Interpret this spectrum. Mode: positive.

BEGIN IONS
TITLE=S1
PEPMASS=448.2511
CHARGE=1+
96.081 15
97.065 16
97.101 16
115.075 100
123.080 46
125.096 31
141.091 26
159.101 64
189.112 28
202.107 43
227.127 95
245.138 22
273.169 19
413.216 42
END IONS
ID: Tentative composition C21H38NO9+. A better scan would help confirm this. It comes off at 4.1 min.
Peak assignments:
  97.065 C6H9O+
  97.101 C7H13+
  115.075 C6H11O2+
  123.080 C8H11O+
  141.091 C8H13O2+
  159.101 C8H15O3+
  189.112 C9H17O4+
  202.107 C9H16NO4+
  227.127 C12H19O4+
  245.138 C12H21O5+
  273.169 C14H25O5+
  413.216 C21H33O8+

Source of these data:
Organism listed for the study: Homo sapiens
Instrument: Q Exactive
Study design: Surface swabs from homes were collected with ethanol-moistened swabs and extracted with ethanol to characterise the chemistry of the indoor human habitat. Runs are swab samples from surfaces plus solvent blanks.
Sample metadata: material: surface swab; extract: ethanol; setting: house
Dataset: Homechem LCMS data
Keywords: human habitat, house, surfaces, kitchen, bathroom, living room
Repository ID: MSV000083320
